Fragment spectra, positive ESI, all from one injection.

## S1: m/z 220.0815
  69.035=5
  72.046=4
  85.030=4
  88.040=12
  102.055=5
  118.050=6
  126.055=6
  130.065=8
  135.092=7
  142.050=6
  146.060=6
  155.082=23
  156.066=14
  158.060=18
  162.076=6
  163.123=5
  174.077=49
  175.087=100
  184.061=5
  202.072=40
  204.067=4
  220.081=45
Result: Mass differences fit H2O to 202.072, CH2O2 to 174.077, CH2O2 + H2O to 156.066, C5H8O4 to 88.040. Assigned ions: 202.072 C8H12NO5+, 174.077 C7H12NO4+. Ion formula C8H14NO6+; adduct and structure open. RT 2.5 min.

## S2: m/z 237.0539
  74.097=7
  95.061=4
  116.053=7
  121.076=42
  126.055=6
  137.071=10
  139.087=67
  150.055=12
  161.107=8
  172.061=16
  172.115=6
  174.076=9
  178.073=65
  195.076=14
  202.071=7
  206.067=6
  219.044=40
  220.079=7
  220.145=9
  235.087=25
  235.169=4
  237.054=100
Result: Mass differences fit H2O to 219.044. Small ions: 139.087 C7H11N2O+, 126.055 C6H8NO2+, 121.076 C7H9N2+, 95.061 C5H7N2+. Formula: undetermined. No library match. RT 2.8 min.

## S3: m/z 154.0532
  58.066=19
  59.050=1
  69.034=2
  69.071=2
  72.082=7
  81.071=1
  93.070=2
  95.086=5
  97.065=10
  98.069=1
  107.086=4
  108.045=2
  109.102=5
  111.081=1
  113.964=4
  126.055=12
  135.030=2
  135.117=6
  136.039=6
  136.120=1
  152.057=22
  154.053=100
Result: Small ions: 107.086 C8H11+, 93.070 C7H9+. Formula: undetermined. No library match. RT 2.8 min.

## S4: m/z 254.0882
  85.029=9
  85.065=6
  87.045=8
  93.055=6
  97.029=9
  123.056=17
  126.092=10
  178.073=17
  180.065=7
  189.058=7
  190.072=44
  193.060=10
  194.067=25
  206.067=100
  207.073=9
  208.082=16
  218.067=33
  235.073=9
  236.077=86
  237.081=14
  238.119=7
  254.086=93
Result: Mass differences fit 2 H2O to 218.067, C2H4O2 to 194.067, CH2O2 + H2O to 190.072. Small ions: 123.056 C6H7N2O+, 93.055 C3H9O3+, 87.045 C4H7O2+, 85.029 C4H5O2+. Formula: undetermined. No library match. RT 2.9 min.

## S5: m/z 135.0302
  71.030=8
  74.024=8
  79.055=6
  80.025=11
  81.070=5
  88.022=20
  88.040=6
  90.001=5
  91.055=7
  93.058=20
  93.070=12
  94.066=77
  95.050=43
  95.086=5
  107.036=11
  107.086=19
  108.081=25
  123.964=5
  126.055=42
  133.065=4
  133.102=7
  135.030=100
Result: Mass differences fit CO to 107.036. Small ions: 107.036 C4H3N4+, 74.024 C2H4NO2+. Formula: undetermined. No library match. RT 3.0 min.

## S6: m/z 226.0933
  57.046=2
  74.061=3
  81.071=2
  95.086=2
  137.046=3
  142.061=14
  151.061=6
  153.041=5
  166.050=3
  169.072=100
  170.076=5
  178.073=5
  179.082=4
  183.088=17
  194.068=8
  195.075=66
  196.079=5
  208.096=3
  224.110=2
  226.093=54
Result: Mass differences fit HNCO to 183.088. Fragments: 194.068 C7H8N5O2+, 183.088 C7H11N4O2+, 178.073 C7H8N5O+, 169.072 C6H9N4O2+, 153.041 C5H5N4O2+, 142.061 C5H8N3O2+. Likely formula C8H11N5O3 ([M+H]+, ion C8H12N5O3+). Confidence 0.76. RT 3.0 min.

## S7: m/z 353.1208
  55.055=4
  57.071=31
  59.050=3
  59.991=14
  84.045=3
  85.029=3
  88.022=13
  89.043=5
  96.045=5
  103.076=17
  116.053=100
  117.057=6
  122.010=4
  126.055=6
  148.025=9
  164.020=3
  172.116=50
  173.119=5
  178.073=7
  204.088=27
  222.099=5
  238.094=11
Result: Small ions: 126.055 C6H8NO2+, 103.076 C5H11O2+. Formula: undetermined. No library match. RT 2.9 min.

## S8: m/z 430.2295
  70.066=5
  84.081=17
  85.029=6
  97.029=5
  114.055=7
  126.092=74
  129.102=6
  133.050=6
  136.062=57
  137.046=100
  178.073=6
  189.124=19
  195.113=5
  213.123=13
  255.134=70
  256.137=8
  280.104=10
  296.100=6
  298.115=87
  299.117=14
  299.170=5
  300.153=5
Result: Small ions: 137.046 C5H5N4O+, 136.062 C5H6N5+, 133.050 C5H9O4+, 129.102 C6H13N2O+, 126.092 C7H12NO+, 114.055 C5H8NO2+, 85.029 C4H5O2+, 84.081 C5H10N+. Possible markers: 136.062 (protonated adenine), 84.081 (lysine or pipecolate immonium). Formula: undetermined. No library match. RT 2.9 min.

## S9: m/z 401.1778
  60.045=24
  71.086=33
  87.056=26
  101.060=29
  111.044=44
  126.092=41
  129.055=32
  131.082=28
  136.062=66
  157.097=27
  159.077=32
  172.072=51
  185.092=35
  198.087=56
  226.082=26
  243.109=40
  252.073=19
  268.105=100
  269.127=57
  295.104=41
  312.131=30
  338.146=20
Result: Small ions: 172.072 C6H10N3O3+, 159.077 C6H11N2O3+, 136.062 C5H6N5+, 131.082 C5H11N2O2+, 129.055 C6H9O3+, 126.092 C7H12NO+, 111.044 C6H7O2+, 101.060 C5H9O2+. Possible markers: 136.062 (protonated adenine). Tentative formulas, best first: C15H25N6O7+ (score 0.10, explains 71%). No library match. RT 2.4 min.

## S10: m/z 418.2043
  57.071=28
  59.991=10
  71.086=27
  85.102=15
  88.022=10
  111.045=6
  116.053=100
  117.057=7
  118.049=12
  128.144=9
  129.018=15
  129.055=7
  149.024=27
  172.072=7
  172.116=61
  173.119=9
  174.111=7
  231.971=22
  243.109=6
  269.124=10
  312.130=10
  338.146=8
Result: Small ions: 172.072 C6H10N3O3+, 149.024 C8H5O3+, 129.055 C6H9O3+, 129.018 C5H5O4+, 128.144 C8H18N+, 111.045 C6H7O2+, 85.102 C6H13+. Possible markers: 149.024 (phthalate). Formula: undetermined. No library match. RT 2.5 min.

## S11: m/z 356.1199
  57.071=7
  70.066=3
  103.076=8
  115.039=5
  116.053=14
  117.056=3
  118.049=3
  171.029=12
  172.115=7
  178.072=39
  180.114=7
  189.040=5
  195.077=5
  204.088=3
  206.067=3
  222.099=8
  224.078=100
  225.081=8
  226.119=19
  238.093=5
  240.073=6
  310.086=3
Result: Mass differences fit C5H8O4 to 224.078. Ion formula probably C13H18N5O7+. This spectrum alone may not be enough to confirm it. Confidence 0.60. RT 2.5 min.

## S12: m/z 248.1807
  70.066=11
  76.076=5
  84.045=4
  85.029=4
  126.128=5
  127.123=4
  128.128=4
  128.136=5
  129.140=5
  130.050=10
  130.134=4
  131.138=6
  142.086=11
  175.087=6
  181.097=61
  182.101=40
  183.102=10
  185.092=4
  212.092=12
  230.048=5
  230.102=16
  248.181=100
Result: Small ions: 127.123 C7H15N2+, 126.128 C8H16N+. Formula: undetermined. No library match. RT 2.7 min.

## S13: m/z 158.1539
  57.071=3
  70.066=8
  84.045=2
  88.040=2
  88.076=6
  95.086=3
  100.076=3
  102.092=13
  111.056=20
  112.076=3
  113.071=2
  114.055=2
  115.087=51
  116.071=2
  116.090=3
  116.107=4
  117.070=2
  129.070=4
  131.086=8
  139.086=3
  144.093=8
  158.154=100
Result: Mass differences fit C4H8 to 102.092. Fragment formulas: 102.092 C5H12NO+, 88.076 C4H10NO+, 70.066 C4H8N+. Likely formula C9H19NO ([M+H]+, ion C9H20NO+). RT 2.7 min.

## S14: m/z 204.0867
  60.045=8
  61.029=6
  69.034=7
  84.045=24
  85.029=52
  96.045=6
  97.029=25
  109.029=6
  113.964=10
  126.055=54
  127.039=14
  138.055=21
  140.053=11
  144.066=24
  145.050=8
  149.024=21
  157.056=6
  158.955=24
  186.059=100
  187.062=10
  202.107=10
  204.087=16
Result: Mass differences fit C2H4O2 to 144.066. Assigned ions: 144.066 C6H10NO3+, 126.055 C6H8NO2+, 97.029 C5H5O2+, 85.029 C4H5O2+. Ion formula C8H14NO5+; adduct and structure open. Confidence 0.99. RT 2.8 min.

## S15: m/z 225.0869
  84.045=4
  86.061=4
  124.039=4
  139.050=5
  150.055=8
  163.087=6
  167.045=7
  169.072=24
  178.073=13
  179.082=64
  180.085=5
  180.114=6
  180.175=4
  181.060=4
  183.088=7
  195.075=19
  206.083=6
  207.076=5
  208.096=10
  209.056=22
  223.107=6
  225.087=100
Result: Mass differences fit CH2O2 to 179.082, C2H5NO2 to 150.055. Likely formula C10H12N2O4 ([M+H]+, ion C10H13N2O4+). Confidence 0.78. RT 2.8 min.

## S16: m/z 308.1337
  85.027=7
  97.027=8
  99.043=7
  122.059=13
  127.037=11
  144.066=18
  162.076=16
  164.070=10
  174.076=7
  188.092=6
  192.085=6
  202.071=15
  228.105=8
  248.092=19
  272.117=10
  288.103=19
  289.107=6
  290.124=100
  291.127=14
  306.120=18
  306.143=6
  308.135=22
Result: Mass differences fit H2O to 290.124, C6H10O4 to 162.076. Tentative formulas, best first: C12H22NO8+ (score 0.83, explains 31%). If right, neutral C12H21NO8, [M+H]+. Under C12H22NO8+: fragments: 290.124 C12H20NO7+, 202.071 C8H12NO5+, 174.076 C7H12NO4+, 164.070 C9H10NO2+, 162.076 C6H12NO4+, 144.066 C6H10NO3+. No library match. RT 2.4 min.

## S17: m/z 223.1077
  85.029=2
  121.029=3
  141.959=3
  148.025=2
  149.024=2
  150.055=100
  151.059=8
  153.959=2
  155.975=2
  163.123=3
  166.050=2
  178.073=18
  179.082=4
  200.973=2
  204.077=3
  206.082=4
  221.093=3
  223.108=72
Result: Ion formula probably C11H15N2O3+. This spectrum alone may not be enough to confirm it. Confidence 0.84. RT 2.9 min.

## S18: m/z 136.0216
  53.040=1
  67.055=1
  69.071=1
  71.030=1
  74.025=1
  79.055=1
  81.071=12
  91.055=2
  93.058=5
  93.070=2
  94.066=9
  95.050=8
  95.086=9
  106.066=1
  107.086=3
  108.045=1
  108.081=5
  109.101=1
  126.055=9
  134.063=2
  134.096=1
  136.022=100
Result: Ion formula probably C7H6NS+. This spectrum alone may not be enough to confirm it. RT 2.9 min.

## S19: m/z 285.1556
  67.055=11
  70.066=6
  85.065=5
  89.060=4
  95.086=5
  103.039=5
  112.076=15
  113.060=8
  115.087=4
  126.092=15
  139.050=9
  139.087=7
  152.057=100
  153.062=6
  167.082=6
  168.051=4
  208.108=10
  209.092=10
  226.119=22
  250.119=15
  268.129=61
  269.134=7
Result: Mass differences fit NH3 to 268.129, H2O + NH3 to 250.119. Fragment formulas: 268.129 C12H18N3O4+, 226.119 C10H16N3O3+. Ion formula C12H21N4O4+; adduct and structure open. Confidence 0.94. RT 3.0 min.

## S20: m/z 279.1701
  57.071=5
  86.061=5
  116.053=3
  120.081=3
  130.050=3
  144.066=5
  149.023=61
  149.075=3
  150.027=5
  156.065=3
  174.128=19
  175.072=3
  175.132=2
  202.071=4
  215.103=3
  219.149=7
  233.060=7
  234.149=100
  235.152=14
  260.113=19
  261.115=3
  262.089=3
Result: Mass differences fit CH3NO to 234.149. Peaks explained: 234.149 C14H20NO2+, 219.149 C13H19N2O+, 174.128 C12H16N+, 149.023 C8H5O3+. Ion formula probably C15H23N2O3+. Confidence 0.65. RT 2.9 min.

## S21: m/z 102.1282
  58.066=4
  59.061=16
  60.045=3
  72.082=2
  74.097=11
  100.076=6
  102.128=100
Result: Mass differences fit C2H4 to 74.097. Likely formula C6H15N ([M+H]+, ion C6H16N+). RT 2.7 min.

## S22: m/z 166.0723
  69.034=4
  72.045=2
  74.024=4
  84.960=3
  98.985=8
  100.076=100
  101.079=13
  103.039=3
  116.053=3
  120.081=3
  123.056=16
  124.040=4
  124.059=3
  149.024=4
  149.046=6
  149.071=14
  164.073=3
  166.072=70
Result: Ion formula probably C6H8N5O+. This spectrum alone may not be enough to confirm it. Some main peaks are unassigned, so the spectrum may be mixed. RT 2.7 min.

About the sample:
Organism or sample type: Streptomyces nojiriensis
Acquired on: Q Exactive HF
Preparation in this study: Culture extract analysed by LC-MS/MS on a Q Exactive HF; HPLC with UV detection at 310 and 420 nm; molecular networking on GNPS.
Genotype: wild type
Strain: JCM 3382
Genome: CP071139
Material: culture extract
Project: LC-MS/MS analaysis of Streptomyces nojiriensis JCM 3382 for secondary metabolite screening
Tags: Streptomyces nojiriensis JCM 3382, antibiotics, nojirimycin, biosynthetic gene cluster, secondary metabolism, comparative genomics
Accession: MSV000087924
